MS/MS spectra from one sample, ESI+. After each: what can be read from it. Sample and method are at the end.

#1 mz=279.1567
163.1014|15%
152.0620|17% C12H8+•
149.0235|100% C8H5O3+
121.0374|11%
115.0528|10%
95.0839|14%
91.0555|12%
81.0702|14% C6H9+
59.0526|17%
57.0700|22% C4H9+
Result: Ion C16H23O4+, likely [M+H]+ of C16H22O4; structure open. This scan alone may not settle the call. Observed at 18.0 min.
Structure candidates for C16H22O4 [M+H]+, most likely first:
  0.21 Dibutyl phthalate, CCCCOC(=O)c1ccccc1C(=O)OCCCC
  0.03 Octyl hydrogen phthalate, CCCCCCCCOC(=O)c1ccccc1C(=O)O
  0.76 other

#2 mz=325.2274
325.2294|21% C21H29N2O+ (precursor)
249.1494|14% C18H19N+•
233.1667|46%
126.1017|14%
106.0665|14%
105.0432|12%
98.9839|78%
92.0570|18%
91.0535|100% C7H7+
86.0971|80% C5H12N+
Result: Ion formula C21H29N2O+; adduct and structure open. Class: Carboxylic acids and derivatives. This scan alone may not settle the call. Observed at 18.9 min.

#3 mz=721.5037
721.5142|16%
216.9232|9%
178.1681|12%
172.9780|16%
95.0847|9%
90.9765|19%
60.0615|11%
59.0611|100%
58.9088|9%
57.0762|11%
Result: Small ions: 95.0847 C7H11+. Observed at 18.5 min.

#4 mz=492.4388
419.3506|9% C27H47O3+ (C4H11N lost)
205.1225|6% C13H17O2+
167.0701|51% C9H11O3+
163.1121|24% C11H15O+
149.1054|5%
149.0597|89% C9H9O2+
121.0649|12% C8H9O+
107.0486|100% C7H7O+
59.0607|5%
57.0691|14% C4H9+
Result: [M+NH4]+ of C31H54O3; a weak lead is octadecyl 3-(3-tert-butyl-4-hydroxyphenyl)propanoate, CCCCCCCCCCCCCCCCCCOC(=O)CCc1ccc(O)c(C(C)(C)C)c1 or something close to it. Class: Fatty Acyls. Observed at 17.0 min.
Structure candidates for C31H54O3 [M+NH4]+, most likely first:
  0.68 octadecyl 3-(3-tert-butyl-4-hydroxyphenyl)propanoate, CCCCCCCCCCCCCCCCCCOC(=O)CCc1ccc(O)c(C(C)(C)C)c1
  0.04 tetradecyl 3-(3,5-ditert-butyl-4-hydroxyphenyl)propanoate, CCCCCCCCCCCCCCOC(=O)CCc1cc(C(C)(C)C)c(O)c(C(C)(C)C)c1
  0.28 other

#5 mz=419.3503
150.0637|4%
149.0599|26% C9H9O2+
149.0232|5%
121.0635|5%
108.0525|9%
107.0490|100% C7H7O+
57.0695|12% C4H9+
Result: Ion C27H47O3+, likely [M+H]+ of C27H46O3; structure open. Class: Fatty Acyls. Observed at 17.0 min.
Structure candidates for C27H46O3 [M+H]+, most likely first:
  0.29 octadecyl 3-(4-hydroxyphenyl)propanoate, CCCCCCCCCCCCCCCCCCOC(=O)CCc1ccc(O)cc1
  0.71 other

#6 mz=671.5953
415.3519|16%
238.2279|8%
205.1240|11%
201.1852|8% C12H25O2+
195.2111|8% C14H27+
191.1056|57% C12H15O2+
177.0914|8% C11H13O2+
151.0757|100% C9H11O2+
97.1024|12%
83.0852|9% C6H11+
Result: Best ion formula, uncertain: C44H79O4+. Observed at 19.1 min.

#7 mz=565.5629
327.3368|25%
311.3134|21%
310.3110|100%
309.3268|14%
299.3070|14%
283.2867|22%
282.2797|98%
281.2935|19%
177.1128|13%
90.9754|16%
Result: Candidate ion formulas, none certain: C36H73N2O2+, score 0.16. Observed at 17.9 min.

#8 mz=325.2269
251.1228|7%
233.1646|30% C14H21N2O+ (C7H8 lost)
186.9907|7%
123.0788|11%
116.9935|11%
107.0844|8% C8H11+
98.9846|56%
91.0534|100% C7H7+
86.0961|81% C5H12N+
84.0801|24% C5H10N+
Result: Ion formula C21H29N2O+; adduct and structure open. This scan alone may not settle the call. Observed at 17.4 min.

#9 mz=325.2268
233.1646|20% C14H21N2O+ (C7H8 lost)
112.0757|7% C6H10NO+
98.9848|27%
91.0538|77% C7H7+ benzyl/tropylium
90.8941|7%
86.1207|8%
86.0966|100% C5H12N+
84.0801|27% C5H10N+
64.0755|10%
56.0502|8% C3H6N+
Result: [M]+ of C21H29N2O, probably Denatonium, CC[N+](CC)(CC(=O)Nc1c(C)cccc1C)Cc1ccccc1. Class: Carboxylic acids and derivatives. Observed at 19.8 min.
Structure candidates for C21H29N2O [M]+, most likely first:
  0.86 Denatonium, CC[N+](CC)(CC(=O)Nc1c(C)cccc1C)Cc1ccccc1
  0.14 other

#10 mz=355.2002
355.2034|20% C21H27N2O3+ (precursor)
263.1397|15% C14H19N2O3+ (C7H8 lost)
245.1288|8% C14H17N2O2+
230.8681|9%
179.0929|11% C10H13NO2+•
92.0637|9%
91.0546|100% C7H7+
90.9750|9%
87.1001|12%
86.0965|93% C5H12N+
Result: Best ion formula, uncertain: C21H27N2O3+. This scan alone may not settle the call. Observed at 19.3 min.

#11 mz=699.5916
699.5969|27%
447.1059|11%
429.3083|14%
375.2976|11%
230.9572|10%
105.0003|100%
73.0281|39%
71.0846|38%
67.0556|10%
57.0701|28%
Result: Best ion formula, uncertain: C45H79O5+. This scan alone may not settle the call. Much of the strong signal is not assigned to this ion. Observed at 19.5 min.

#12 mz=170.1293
129.0717|11%
112.0418|15%
111.0919|100% C6H11N2+ (C2H5NO lost)
109.0799|15%
83.0856|10% C6H11+ (C2H5N3O lost)
71.0597|16% C3H7N2+ (C5H9NO lost)
70.0652|49% C4H8N+
68.0479|17%
59.0679|11%
57.0706|14% C4H9+
Result: Best ion formula, uncertain: C8H16N3O+. This scan alone may not settle the call. Observed at 17.5 min.
Structure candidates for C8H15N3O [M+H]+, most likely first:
  0.13 1-(3-amino-3,8-diazabicyclo[3.2.1]octan-8-yl)ethanone, CC(=O)N1C2CCC1CN(N)C2
  0.03 N-[(1-methylpiperidin-4-ylidene)amino]acetamide, CC(=O)NN=C1CCN(C)CC1
  0.84 other

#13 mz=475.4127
167.0701|16% C9H11O3+
164.1149|10%
163.0954|15%
162.1382|11%
149.0593|100% C9H9O2+
107.0513|22%
91.0533|11% C7H7+
71.0848|11% C5H11+
59.0485|8% C3H7O+
57.0692|10% C4H9+
Result: [M+H]+ of C31H54O3; a weak lead is tetradecyl 3-(3,5-ditert-butyl-4-hydroxyphenyl)propanoate, CCCCCCCCCCCCCCOC(=O)CCc1cc(C(C)(C)C)c(O)c(C(C)(C)C)c1 or something close to it. Observed at 19.8 min.
Structure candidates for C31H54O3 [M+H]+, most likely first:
  0.34 tetradecyl 3-(3,5-ditert-butyl-4-hydroxyphenyl)propanoate, CCCCCCCCCCCCCCOC(=O)CCc1cc(C(C)(C)C)c(O)c(C(C)(C)C)c1
  0.07 CC(C)CCCCCCCCCCCOC(=O)CCc1cc(C(C)(C)C)c(O)c(C(C)(C)C)c1
  0.04 CCCCC(C)CC(C)(C)c1cc(CCC(=O)OCC(C)(C)CCCC)cc(C(C)(C)C)c1O
  0.03 CCCCCCCCCCCCCCCOC(=O)CCc1cc(C(C)C)c(O)c(C(C)(C)C)c1
  0.52 other

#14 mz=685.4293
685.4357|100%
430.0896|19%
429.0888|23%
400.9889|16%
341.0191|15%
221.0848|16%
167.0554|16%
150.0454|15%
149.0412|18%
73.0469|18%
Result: Best ion formula, uncertain: C42H63NaO4P+. Another ion of the same compound would help confirm this. Observed at 18.0 min.

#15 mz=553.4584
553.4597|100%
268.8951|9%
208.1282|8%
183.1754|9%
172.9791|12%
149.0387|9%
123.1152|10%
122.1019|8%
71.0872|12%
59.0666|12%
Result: Ion formula C35H62NaO3+; adduct and structure open. Another ion of the same compound would help confirm this. Observed at 19.1 min.

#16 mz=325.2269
325.2272|38% C21H29N2O+ (precursor)
233.1647|24% C14H21N2O+ (C7H8 lost)
174.9915|16%
116.9956|21%
98.9837|71%
92.0562|13%
91.0547|100% C7H7+ benzyl/tropylium
86.0965|79% C5H12N+
83.0853|10% C6H11+
59.0602|10% C2H7N2+
Result: [M]+ of C21H29N2O, probably Denatonium, CC[N+](CC)(CC(=O)Nc1c(C)cccc1C)Cc1ccccc1. Class: Carboxylic acids and derivatives. Observed at 18.1 min.
Structure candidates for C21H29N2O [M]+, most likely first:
  0.86 Denatonium, CC[N+](CC)(CC(=O)Nc1c(C)cccc1C)Cc1ccccc1
  0.14 other

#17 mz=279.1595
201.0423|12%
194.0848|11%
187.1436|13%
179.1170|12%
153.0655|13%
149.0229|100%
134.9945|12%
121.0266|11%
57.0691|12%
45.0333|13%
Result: Best ion formula, uncertain: C16H23O4+. Observed at 19.0 min.

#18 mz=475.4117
195.0654|8%
167.0696|33% C9H11O3+
163.1118|27% C11H15O+
150.0634|13%
149.0597|100% C9H9O2+
149.0215|8%
114.9041|7%
109.1003|10% C8H13+
107.0489|97% C7H7O+
57.0701|12% C4H9+
Result: [M+H]+ of C31H54O3; a weak lead is octadecyl 3-(3-tert-butyl-4-hydroxyphenyl)propanoate, CCCCCCCCCCCCCCCCCCOC(=O)CCc1ccc(O)c(C(C)(C)C)c1 or something close to it. Class: Fatty Acyls. Observed at 17.0 min.
Structure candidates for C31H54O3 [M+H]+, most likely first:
  0.39 octadecyl 3-(3-tert-butyl-4-hydroxyphenyl)propanoate, CCCCCCCCCCCCCCCCCCOC(=O)CCc1ccc(O)c(C(C)(C)C)c1
  0.04 tetradecyl 3-(3,5-ditert-butyl-4-hydroxyphenyl)propanoate, CCCCCCCCCCCCCCOC(=O)CCc1cc(C(C)(C)C)c(O)c(C(C)(C)C)c1
  0.57 other

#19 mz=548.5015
476.4169|6%
475.4145|14% C31H55O3+ (C4H11N lost)
420.3566|10%
419.3520|40% C27H47O3+
219.1754|12%
167.0701|44% C9H11O3+
163.1118|21% C11H15O+
149.0590|72% C9H9O2+
107.0490|100% C7H7O+
85.1014|7% C6H13+
Result: [M+NH4]+ of C35H62O3; probably Irganox 1076, CCCCCCCCCCCCCCCCCCOC(=O)CCc1cc(C(C)(C)C)c(O)c(C(C)(C)C)c1 or a near isomer. Class: Fatty Acyls. Observed at 18.6 min.
Structure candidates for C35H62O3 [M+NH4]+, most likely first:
  0.72 Irganox 1076, CCCCCCCCCCCCCCCCCCOC(=O)CCc1cc(C(C)(C)C)c(O)c(C(C)(C)C)c1
  0.05 octadecyl 3-(2,3-ditert-butyl-4-hydroxyphenyl)propanoate, CCCCCCCCCCCCCCCCCCOC(=O)CCc1ccc(O)c(C(C)(C)C)c1C(C)(C)C
  0.23 other

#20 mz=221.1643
161.1015|12%
149.0235|21%
132.0792|13%
125.0595|14%
92.0563|20%
91.0855|15% C3H11N2O+
91.0539|100% C7H7+
84.0801|17% C5H10N+
80.0561|13%
78.9832|12%
Result: Ion C13H21N2O+, likely [M+H]+ of C13H20N2O; structure open. Observed at 18.1 min.

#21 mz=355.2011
355.1998|20% C21H27N2O3+ (precursor)
263.1387|23% C14H19N2O3+ (C7H8 lost)
92.0554|6%
91.0538|42% C7H7+
90.9794|4%
87.1017|5%
86.0961|100% C5H12N+
84.0797|6% C5H10N+
77.0129|5% C4HN2+
55.0515|5%
Result: Ion formula C21H27N2O3+; adduct and structure open. This scan alone may not settle the call. Observed at 17.4 min.

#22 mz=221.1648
188.9325|9%
175.1115|8% C12H15O+ (CH6N2 lost)
130.0862|11%
129.1012|8% C6H13N2O+ (C7H8 lost)
123.0825|7%
117.0582|9%
91.0537|100% C7H7+
88.0747|9% C4H10NO+
86.0851|6%
56.0512|9%
Result: Best ion formula, uncertain: C13H21N2O+. This scan alone may not settle the call. Observed at 19.3 min.

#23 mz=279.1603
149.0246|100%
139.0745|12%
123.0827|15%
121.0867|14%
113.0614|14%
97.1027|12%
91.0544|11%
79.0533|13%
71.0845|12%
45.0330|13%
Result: Small ions: 91.0544 C7H7+, 79.0533 C6H7+, 45.0330 C2H5O+. Observed at 19.6 min.

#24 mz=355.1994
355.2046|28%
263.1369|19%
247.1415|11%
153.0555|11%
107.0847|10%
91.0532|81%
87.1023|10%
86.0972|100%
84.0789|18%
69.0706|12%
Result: Small ions: 107.0847 C8H11+, 69.0706 C5H9+. Observed at 18.9 min.

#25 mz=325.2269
325.2273|10% C21H29N2O+ (precursor)
263.1636|7%
174.9932|6%
153.0696|6% C12H9+
101.0589|8%
98.9848|29%
91.0545|100% C7H7+ benzyl/tropylium
86.0961|61% C5H12N+
84.0808|7% C5H10N+
59.0598|6% C2H7N2+
Result: [M]+ of C21H29N2O, probably Denatonium, CC[N+](CC)(CC(=O)Nc1c(C)cccc1C)Cc1ccccc1. Class: Carboxylic acids and derivatives. Observed at 18.5 min.
Structure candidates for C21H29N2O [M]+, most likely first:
  0.86 Denatonium, CC[N+](CC)(CC(=O)Nc1c(C)cccc1C)Cc1ccccc1
  0.14 other

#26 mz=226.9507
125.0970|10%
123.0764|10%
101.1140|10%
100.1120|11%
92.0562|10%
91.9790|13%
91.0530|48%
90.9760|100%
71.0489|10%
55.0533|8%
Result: Unknown. Observed at 18.2 min.

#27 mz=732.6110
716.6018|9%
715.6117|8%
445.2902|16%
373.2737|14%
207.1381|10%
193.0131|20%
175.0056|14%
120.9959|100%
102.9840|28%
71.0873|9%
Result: Unknown. Observed at 19.5 min.

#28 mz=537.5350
537.5372|31% C34H69N2O2+ (precursor)
404.0839|5%
321.2791|6%
299.3070|5%
283.2837|18%
282.2795|100% C18H36NO+
281.2942|12% C18H37N2+
180.0403|6%
149.0436|6%
89.0585|6%
Result: Ion C34H69N2O2+, likely [M+H]+ of C34H68N2O2; structure open. Observed at 17.2 min.
Structure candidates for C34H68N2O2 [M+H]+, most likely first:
  0.38 N-[2-(hexadecanoylamino)ethyl]hexadecanamide, CCCCCCCCCCCCCCCC(=O)NCCNC(=O)CCCCCCCCCCCCCCC
  0.05 2-hexyl-N-[2-(2-hexyldecanoylamino)ethyl]decanamide, CCCCCCCCC(CCCCCC)C(=O)NCCNC(=O)C(CCCCCC)CCCCCCCC
  0.57 other

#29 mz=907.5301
907.5322|9% C55H72N4NaO6+ (precursor)
631.2518|7%
630.2376|15%
629.2371|26%
598.2225|6% C38H32NO6+
597.2058|7%
585.2416|5%
555.2292|8%
554.2241|27%
553.2201|100%
Result: Best ion formula, uncertain: C55H72N4NaO6+. Observed at 18.0 min.
Structure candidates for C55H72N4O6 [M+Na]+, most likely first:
  0.12 Pheophytin-b, C=Cc1c(C)c2cc3nc(c4c5[nH]c(cc6nc(cc1[nH]2)C(C=O)=C6CC)c(C)c5C(=O)C4C(=O)OC)C(CCC(=O)OCC=C(C)CCCC(C)CCCC(C)CCCC(C)C)C3C
  0.88 other

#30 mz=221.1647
209.0105|10%
172.9862|8%
148.1130|7%
130.0839|9%
129.1003|15%
91.0543|100% C7H7+
86.0962|15% C5H12N+
84.0819|9%
58.0664|9%
45.0337|8% C2H5O+
Result: Best ion formula, uncertain: C13H21N2O+. This scan alone may not settle the call. Observed at 17.5 min.

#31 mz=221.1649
205.1222|13%
163.1101|11%
130.0863|14%
121.0632|14%
120.0798|11% C8H10N+
109.0640|10% C7H9O+
92.0612|10%
91.0540|100% C7H7+
91.0129|14%
86.0608|11% C4H8NO+
Result: Best ion formula, uncertain: C13H21N2O+. Observed at 18.9 min.

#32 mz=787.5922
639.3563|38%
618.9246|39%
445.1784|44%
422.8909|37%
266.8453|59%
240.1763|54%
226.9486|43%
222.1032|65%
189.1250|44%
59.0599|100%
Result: Best ion formula, uncertain: C43H84N2O8P+. This scan alone may not settle the call. Observed at 18.8 min.

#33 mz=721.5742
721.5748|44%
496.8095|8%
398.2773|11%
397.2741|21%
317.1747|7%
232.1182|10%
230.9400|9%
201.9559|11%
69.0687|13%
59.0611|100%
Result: Best ion formula, uncertain: C45H78NaO5+. Another ion of the same compound would help confirm this. Much of the strong signal is not assigned to this ion. Observed at 19.5 min.

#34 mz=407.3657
407.3671|100% C30H47+ (precursor)
177.1639|29% C13H21+
163.1479|26% C12H19+
145.1013|26% C11H13+
135.1174|28% C10H15+
133.1020|34%
121.1006|52% C9H13+
119.0834|25%
109.1017|32% C8H13+
95.0850|53% C7H11+
Result: Best ion formula, uncertain: C30H47+. Observed at 17.2 min.
Structure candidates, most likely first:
  0.10 Lupenone, C=C(C)C1CCC2(C)CCC3(C)C(CCC4C5(C)CCC(=O)C(C)(C)C5CCC43C)C12 as [M+H-H2O]+
  0.04 Betulin, C=C(C)C1CCC2(CO)CCC3(C)C(CCC4C5(C)CCC(O)C(C)(C)C5CCC43C)C12 as [M+H-2H2O]+
  0.86 other

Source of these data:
Organism or sample type: Nepenthes x ventrata
MS platform: Bruker Daltonics maXis series
Treatment: fed Drosophila melanogaster
Method: diluted 1:10 injection, positive mode
Time: 72 h
Extract: non-polar (MTBE)
Material: leaf blade
Project: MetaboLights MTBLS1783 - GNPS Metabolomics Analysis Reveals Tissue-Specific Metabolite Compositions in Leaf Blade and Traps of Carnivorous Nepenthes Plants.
